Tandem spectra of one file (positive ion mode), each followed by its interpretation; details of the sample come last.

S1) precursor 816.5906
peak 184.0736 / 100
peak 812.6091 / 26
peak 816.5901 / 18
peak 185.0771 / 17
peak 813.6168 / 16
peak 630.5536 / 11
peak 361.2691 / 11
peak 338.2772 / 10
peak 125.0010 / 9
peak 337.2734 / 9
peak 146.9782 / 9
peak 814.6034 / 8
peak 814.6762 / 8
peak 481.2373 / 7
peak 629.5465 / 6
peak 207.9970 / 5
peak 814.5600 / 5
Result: Best ion formula, uncertain: C46H84NNaO7P+. This ion alone may not settle the call. Confidence 0.83. Eluted at 11.8 min.
Peaks: 207.9970 = C3H8NNaO6P+; 337.2734 = C21H37O3+; 361.2691 = C21H38NaO3+; 481.2373 = C25H38O7P+; 816.5901 = C46H84NNaO7P+ (precursor)

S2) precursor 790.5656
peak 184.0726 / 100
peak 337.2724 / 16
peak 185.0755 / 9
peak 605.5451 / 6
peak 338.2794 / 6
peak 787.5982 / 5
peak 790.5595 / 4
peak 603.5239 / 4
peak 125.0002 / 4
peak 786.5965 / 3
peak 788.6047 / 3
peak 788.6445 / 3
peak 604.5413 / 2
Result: Likely formula C42H80NO10P ([M+H]+, ion C42H81NO10P+). Likely class: Glycerophospholipids. Confidence 0.89. Eluted at 11.9 min.
Peaks: 337.2724 = C21H37O3+; 338.2794 = C17H41NO3P+; 790.5595 = C42H81NO10P+ (precursor)

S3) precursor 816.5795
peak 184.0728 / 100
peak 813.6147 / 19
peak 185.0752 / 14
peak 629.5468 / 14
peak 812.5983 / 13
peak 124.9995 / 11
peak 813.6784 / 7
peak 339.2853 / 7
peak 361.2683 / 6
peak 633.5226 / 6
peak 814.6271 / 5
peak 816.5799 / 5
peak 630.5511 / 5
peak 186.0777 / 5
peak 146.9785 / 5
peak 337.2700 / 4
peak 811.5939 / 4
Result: Best ion formula, uncertain: C44H83NO10P+. A better scan would help confirm this. Confidence 0.83. Eluted at 12.1 min.
Peaks: 337.2700 = C21H37O3+; 339.2853 = C21H39O3+; 629.5468 = C41H73O4+ (loss of C3H10NO6P); 816.5799 = C44H83NO10P+ (precursor)

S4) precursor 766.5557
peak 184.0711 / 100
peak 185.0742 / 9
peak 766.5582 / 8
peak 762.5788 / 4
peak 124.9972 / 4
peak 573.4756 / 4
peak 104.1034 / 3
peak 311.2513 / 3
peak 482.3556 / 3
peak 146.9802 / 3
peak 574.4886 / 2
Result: Likely formula C40H80NO10P ([M+H]+, ion C40H81NO10P+). A better scan would help confirm this. Confidence 0.73. Eluted at 12.1 min.

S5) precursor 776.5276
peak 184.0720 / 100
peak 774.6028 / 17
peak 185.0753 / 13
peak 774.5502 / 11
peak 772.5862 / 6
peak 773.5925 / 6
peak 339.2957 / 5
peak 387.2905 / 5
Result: Likely formula C44H74NO8P ([M+H]+, ion C44H75NO8P+). Likely class: Glycerophospholipids. A better scan would help confirm this. Confidence 0.83. Eluted at 12.2 min.

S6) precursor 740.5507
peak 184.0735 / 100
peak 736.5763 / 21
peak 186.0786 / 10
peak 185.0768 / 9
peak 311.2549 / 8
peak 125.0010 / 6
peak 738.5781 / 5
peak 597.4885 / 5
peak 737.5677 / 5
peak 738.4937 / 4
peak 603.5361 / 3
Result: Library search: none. Tentative formulas, best first: C40H80NNaO7P+ (70% of fragment height). Eluted at 12.2 min.

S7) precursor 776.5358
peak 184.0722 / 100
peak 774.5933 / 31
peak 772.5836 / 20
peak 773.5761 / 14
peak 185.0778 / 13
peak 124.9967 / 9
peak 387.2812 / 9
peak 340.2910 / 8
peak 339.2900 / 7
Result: Best ion formula, uncertain: C41H79NO10P+. Eluted at 12.2 min.
Peaks: 339.2900 = C21H39O3+

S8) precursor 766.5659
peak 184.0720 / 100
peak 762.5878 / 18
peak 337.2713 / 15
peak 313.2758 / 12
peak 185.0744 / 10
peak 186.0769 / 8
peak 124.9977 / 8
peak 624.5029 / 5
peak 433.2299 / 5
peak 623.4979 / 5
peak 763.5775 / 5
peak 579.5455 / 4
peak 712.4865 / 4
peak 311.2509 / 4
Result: Best ion formula, uncertain: C40H81NO10P+. A better scan would help confirm this. Confidence 0.71. Eluted at 12.3 min.
Peaks: 337.2713 = C21H37O3+; 623.4979 = C34H72O7P+ (loss of C6H9NO3)

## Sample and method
Sample origin: Homo sapiens
Acquired on: maXis
Sample metadata: clinical group: cystic fibrosis; extract: ethyl acetate:methanol:water 2:2:1; material: lung tissue
Data set: Cystic Fibrosis Human lung tissue
Accession: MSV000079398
